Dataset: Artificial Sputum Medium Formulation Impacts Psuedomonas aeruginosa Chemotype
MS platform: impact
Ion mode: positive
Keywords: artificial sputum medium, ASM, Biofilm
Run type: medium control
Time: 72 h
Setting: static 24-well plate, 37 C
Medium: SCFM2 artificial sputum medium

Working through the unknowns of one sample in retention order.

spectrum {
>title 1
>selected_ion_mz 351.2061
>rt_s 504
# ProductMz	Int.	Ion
239.0804	100.0	C14H11N2O2+ (loss of C8H16)
351.2065	40.6	precursor
251.0806	32.5	C15H11N2O2+ (loss of C7H16)
252.0881	30.2
240.0842	16.4
238.0730	15.8
294.1357	13.0
322.1671	11.5
253.0928	5.2
223.0860	5.2	C14H11N2O+ (loss of C8H16O)
224.0700	4.9	C14H10NO2+ (loss of C8H17N)
235.0867	4.8	C15H11N2O+ (loss of C7H16O)
277.1094	4.2
305.1409	3.4
334.1804	3.2
323.1727	3.0
265.0974	2.8
226.0853	2.7
225.0769	2.6
236.0697	2.5
295.1401	2.4
}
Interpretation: Likely 1,4-Bis(butylamino)anthracene-9,10-dione, CCCCNc1ccc(NCCCC)c2c1C(=O)c1ccccc1C2=O or a close isomer (C22H26N2O2, [M+H]+). Class: Anthracenes. Estimated probability 0.83.
Candidates for C22H26N2O2 [M+H]+, with the chance of each: 1,4-Bis(butylamino)anthracene-9,10-dione, CCCCNc1ccc(NCCCC)c2c1C(=O)c1ccccc1C2=O (0.18) | 1-amino-4-(octylamino)anthracene-9,10-dione, CCCCCCCCNc1ccc(N)c2c1C(=O)c1ccccc1C2=O (0.16) | none of these (0.66)

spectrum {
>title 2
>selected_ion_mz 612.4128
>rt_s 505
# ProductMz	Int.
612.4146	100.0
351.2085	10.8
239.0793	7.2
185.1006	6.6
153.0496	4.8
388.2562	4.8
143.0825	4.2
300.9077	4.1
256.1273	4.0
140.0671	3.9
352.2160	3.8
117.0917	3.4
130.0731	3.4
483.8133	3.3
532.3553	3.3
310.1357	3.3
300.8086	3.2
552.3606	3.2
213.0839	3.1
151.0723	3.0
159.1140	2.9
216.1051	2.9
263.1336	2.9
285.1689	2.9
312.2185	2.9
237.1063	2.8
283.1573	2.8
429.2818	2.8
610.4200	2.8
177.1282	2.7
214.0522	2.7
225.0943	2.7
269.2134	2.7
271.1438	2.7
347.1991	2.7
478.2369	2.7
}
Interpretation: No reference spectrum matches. Formula: undetermined. By mass alone: 117.0917 C6H13O2+.

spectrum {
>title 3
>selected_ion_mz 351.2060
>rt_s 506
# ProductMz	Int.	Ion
239.0804	100.0	C14H11N2O2+ (loss of C8H16)
351.2061	42.7	precursor
252.0879	32.0
251.0805	27.7	C15H11N2O2+ (loss of C7H16)
238.0730	15.1
240.0842	14.2
294.1353	12.7
322.1672	12.0
253.0928	6.5
224.0698	5.8	C14H10NO2+ (loss of C8H17N)
235.0855	5.4	C15H11N2O+ (loss of C7H16O)
223.0854	5.2	C14H11N2O+ (loss of C8H16O)
277.1094	3.7
236.0697	3.3
305.1409	3.2
265.0965	3.2
334.1798	3.1
225.0764	3.0
295.1389	2.3
323.1712	2.2
262.0857	2.0
}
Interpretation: Likely 1,4-Bis(butylamino)anthracene-9,10-dione, CCCCNc1ccc(NCCCC)c2c1C(=O)c1ccccc1C2=O or a close isomer (C22H26N2O2, [M+H]+). Estimated probability 0.83.
Candidates for C22H26N2O2 [M+H]+, with the chance of each: 1,4-Bis(butylamino)anthracene-9,10-dione, CCCCNc1ccc(NCCCC)c2c1C(=O)c1ccccc1C2=O (0.18) | 1-amino-4-(octylamino)anthracene-9,10-dione, CCCCCCCCNc1ccc(N)c2c1C(=O)c1ccccc1C2=O (0.16) | none of these (0.66)

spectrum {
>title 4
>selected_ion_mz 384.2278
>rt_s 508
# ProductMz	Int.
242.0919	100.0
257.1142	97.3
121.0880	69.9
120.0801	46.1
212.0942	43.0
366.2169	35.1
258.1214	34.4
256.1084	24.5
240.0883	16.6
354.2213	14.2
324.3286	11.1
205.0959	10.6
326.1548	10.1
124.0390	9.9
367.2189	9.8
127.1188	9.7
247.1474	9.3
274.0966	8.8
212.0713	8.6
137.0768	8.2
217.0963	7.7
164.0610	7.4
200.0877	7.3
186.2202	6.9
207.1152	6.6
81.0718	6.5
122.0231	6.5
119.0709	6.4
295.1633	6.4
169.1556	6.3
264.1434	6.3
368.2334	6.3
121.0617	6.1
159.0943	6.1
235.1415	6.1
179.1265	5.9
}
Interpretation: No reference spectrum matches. Formula candidates: C22H30N3O3+ (score 0.72, explains 77%). If right, neutral C22H29N3O3, [M+H]+. If C22H30N3O3+: peaks explained: 366.2169 C22H28N3O2+, 258.1214 C14H16N3O2+, 256.1084 C14H14N3O2+, 247.1474 C19H19+, 242.0919 C13H12N3O2+, 235.1415 C13H19N2O2+, 217.0963 C12H13N2O2+, 212.0713 C13H10NO2+, 207.1152 C16H15+, 205.0959 C11H13N2O2+, 124.0390 C6H6NO2+, 122.0231 C6H4NO2+, 121.0617 C3H9N2O3+, 120.0801 C8H10N+, 119.0709 C5H11O3+. Losses from the precursor: H2O to 366.2169.

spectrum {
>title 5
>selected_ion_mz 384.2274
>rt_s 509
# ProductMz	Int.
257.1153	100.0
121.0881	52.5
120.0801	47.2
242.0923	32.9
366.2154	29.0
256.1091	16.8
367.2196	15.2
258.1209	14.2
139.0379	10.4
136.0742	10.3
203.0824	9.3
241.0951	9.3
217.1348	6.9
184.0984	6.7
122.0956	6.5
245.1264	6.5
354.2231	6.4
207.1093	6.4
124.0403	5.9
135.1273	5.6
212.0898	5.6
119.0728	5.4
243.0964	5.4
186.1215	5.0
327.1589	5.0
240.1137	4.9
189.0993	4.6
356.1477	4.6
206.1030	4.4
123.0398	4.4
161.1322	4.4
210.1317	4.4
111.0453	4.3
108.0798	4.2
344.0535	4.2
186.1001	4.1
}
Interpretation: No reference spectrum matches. Formula candidates: C22H30N3O3+ (score 0.84, explains 86%). If right, neutral C22H29N3O3, [M+H]+. If C22H30N3O3+: assigned ions: 366.2154 C22H28N3O2+, 257.1153 C16H17O3+, 245.1264 C14H17N2O2+, 242.0923 C13H12N3O2+, 241.0951 C14H13N2O2+, 217.1348 C13H17N2O+, 203.0824 C11H11N2O2+, 186.1215 C8H16N3O2+, 186.1001 C11H12N3+, 161.1322 C12H17+, 139.0379 C7H7O3+, 136.0742 C8H10NO+, 124.0403 C6H6NO2+, 122.0956 C8H12N+, 120.0801 C8H10N+, 108.0798 C7H10N+. Losses from the precursor: H2O to 366.2154.

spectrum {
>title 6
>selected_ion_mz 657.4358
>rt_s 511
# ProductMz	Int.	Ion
267.1216	100.0	C14H19O5+
323.1840	98.6	C18H27O5+
415.1748	26.2	C23H27O7+
527.3010	23.8	C31H43O7+ (loss of C8H18O)
324.1877	22.1
471.2379	21.1	C27H35O7+ (loss of C12H26O)
433.1852	19.3	C23H29O8+
268.1242	14.1
163.1116	12.7	C11H15O+
219.1743	12.5	C15H23O+
528.3049	9.2
416.1790	7.2
379.2498	6.6	C22H35O5+
149.0601	6.1	C9H9O2+
472.2390	5.2
434.1917	4.7
489.2501	4.7	C27H37O8+ (loss of C12H24)
107.0495	4.3	C7H7O+
83.0504	3.3
161.0806	3.1
490.2542	2.8
325.1931	2.8
473.2440	2.4
259.1696	2.3
205.1196	2.2
583.3655	2.2
639.4282	2.1
220.1776	2.0
285.1348	2.0
}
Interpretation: [M+H]+ of C39H60O8; best candidate, uncertain: CC(C)(C)c1cc(CCC(=O)OCC(CO)(CO)COC(=O)CCc2cc(C(C)(C)C)c(O)c(C(C)(C)C)c2)cc(C(C)(C)C)c1O. Estimated probability 0.65.
Candidates for C39H60O8 [M+H]+, with the chance of each: CC(C)(C)c1cc(CCC(=O)OCC(CO)(CO)COC(=O)CCc2cc(C(C)(C)C)c(O)c(C(C)(C)C)c2)cc(C(C)(C)C)c1O (0.65) | CC(C)(C)c1cc(CCC(=O)OCC(C)(COC(=O)CCc2cc(C(C)(C)C)c(O)c(C(C)(C)C)c2)C(O)O)cc(C(C)(C)C)c1O (0.07) | none of these (0.28)

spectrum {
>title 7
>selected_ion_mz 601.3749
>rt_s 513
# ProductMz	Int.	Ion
267.1221	100.0	C14H19O5+
323.1857	71.4	C18H27O5+
324.1905	25.3
163.1117	19.9	C11H15O+
527.3006	18.2	C31H43O7+ (loss of C4H10O)
149.0591	18.0	C9H9O2+
219.1735	17.4	C15H23O+
107.0485	16.2	C7H7O+
415.1754	15.2	C23H27O7+ (loss of C12H26O)
471.2390	12.0	C27H35O7+ (loss of C8H18O)
525.8943	9.9
526.8962	8.5
101.0603	6.9	C5H9O2+
205.1184	6.5
520.2750	6.2
268.1274	5.8
71.0491	5.6	C4H7O+
472.2428	5.2
83.0483	4.9	C5H7O+
161.0790	4.9	C7H13O4+
129.1019	4.7
519.2595	4.3
206.1253	4.0
429.2263	3.8
134.9990	3.7
210.0836	3.6
147.1177	3.5
189.0822	3.5
220.1671	3.5
523.9036	3.5
543.9100	3.5
164.1137	3.5
373.1684	3.5
599.4446	3.4
120.0816	3.2
346.2465	3.2
}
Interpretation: C35H53O8+; most likely C35H52O8 as [M+H]+. No structure assigned. Estimated probability 0.76.
Candidates for C35H52O8 [M+H]+, with the chance of each: CC(C)(C)c1cc(CCC(=O)OCC(CO)(CO)COC(=O)CCc2cc(C(C)(C)C)c(O)c(C(C)(C)C)c2)ccc1O (in silico) (0.12) | none of these (0.88)

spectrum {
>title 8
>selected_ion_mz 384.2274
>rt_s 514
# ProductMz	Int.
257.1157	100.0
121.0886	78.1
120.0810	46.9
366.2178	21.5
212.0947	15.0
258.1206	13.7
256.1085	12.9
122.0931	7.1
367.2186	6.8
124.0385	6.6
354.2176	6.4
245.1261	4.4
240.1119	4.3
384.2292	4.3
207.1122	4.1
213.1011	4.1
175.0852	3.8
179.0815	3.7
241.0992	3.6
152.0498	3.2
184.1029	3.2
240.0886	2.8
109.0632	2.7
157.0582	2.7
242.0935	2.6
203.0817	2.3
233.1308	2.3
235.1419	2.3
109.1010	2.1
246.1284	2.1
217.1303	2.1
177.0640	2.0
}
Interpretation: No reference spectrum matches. Formula candidates: C22H30N3O3+ (score 0.82, explains 94%). If right, neutral C22H29N3O3, [M+H]+. If C22H30N3O3+: peaks explained: 366.2178 C22H28N3O2+, 354.2176 C21H28N3O2+, 257.1157 C16H17O3+, 245.1261 C14H17N2O2+, 240.1119 C14H14N3O+, 207.1122 C11H15N2O2+, 124.0385 C6H6NO2+, 120.0810 C8H10N+. Losses from the precursor: H2O to 366.2178.
